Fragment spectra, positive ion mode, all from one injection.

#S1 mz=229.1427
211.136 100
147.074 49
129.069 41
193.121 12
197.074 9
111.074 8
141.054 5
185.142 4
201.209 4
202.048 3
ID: Losses from the precursor: 2 H2O to 193.121. Likely formula C12H20O4 ([M+H]+, ion C12H21O4+). Retention time: 616 s.

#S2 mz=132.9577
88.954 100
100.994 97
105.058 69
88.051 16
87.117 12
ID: Reads as inorganic or metal-containing ion. This scan alone may not settle the call. Confidence 0.73. Retention time: 616 s.

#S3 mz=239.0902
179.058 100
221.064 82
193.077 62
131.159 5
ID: Best ion formula, uncertain: C12H15O5+. This scan alone may not settle the call. Much of the strong signal is not assigned to this ion. Retention time: 617 s.

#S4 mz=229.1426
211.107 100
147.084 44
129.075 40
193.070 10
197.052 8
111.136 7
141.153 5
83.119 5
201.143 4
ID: Best ion formula, uncertain: C12H21O4+. This scan alone may not settle the call. Much of the strong signal is not assigned to this ion. Retention time: 617 s.

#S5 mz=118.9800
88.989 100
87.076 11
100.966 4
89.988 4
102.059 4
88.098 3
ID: Reads as inorganic or metal-containing ion. This scan alone may not settle the call. Confidence 0.78. Retention time: 617 s.

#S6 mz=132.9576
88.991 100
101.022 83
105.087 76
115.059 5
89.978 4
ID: Reads as inorganic or metal-containing ion. This scan alone may not settle the call. Confidence 0.72. Retention time: 617 s.

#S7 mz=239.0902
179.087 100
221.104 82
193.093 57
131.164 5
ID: Best ion formula, uncertain: C12H15O5+. This scan alone may not settle the call. Much of the strong signal is not assigned to this ion. Retention time: 618 s.

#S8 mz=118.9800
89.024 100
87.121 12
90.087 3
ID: Reads as inorganic or metal-containing ion. This scan alone may not settle the call. Confidence 0.78. Retention time: 618 s.

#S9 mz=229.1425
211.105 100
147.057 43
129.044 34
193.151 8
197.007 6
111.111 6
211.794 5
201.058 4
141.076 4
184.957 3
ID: Best ion formula, uncertain: C12H21O4+. This scan alone may not settle the call. Much of the strong signal is not assigned to this ion. Retention time: 618 s.

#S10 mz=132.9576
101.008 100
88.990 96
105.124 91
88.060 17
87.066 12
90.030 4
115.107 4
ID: Reads as inorganic or metal-containing ion. This scan alone may not settle the call. Confidence 0.74. Retention time: 618 s.

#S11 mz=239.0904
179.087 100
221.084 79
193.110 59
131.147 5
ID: Best ion formula, uncertain: C12H15O5+. This scan alone may not settle the call. Much of the strong signal is not assigned to this ion. Retention time: 619 s.

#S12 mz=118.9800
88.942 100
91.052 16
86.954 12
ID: Reads as inorganic or metal-containing ion. Confidence 0.80. Retention time: 619 s.

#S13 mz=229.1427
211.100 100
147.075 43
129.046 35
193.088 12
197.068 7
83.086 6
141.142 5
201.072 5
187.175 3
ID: Best ion formula, uncertain: C12H21O4+. This scan alone may not settle the call. Much of the strong signal is not assigned to this ion. Retention time: 619 s.

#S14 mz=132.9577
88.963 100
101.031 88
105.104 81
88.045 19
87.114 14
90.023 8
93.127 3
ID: Reads as inorganic or metal-containing ion. This scan alone may not settle the call. Confidence 0.75. Retention time: 619 s.

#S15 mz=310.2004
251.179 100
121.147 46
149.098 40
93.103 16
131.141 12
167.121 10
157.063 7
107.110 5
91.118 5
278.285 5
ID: Best ion formula, uncertain: C15H29NNaO4+. Another ion of the same compound would help confirm this. Much of the strong signal is not assigned to this ion. Retention time: 620 s.

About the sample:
Species: Homo sapiens
MS platform: LTQ Orbitrap Velos (Thermo Scientific)
Material: maternal plasma
Title: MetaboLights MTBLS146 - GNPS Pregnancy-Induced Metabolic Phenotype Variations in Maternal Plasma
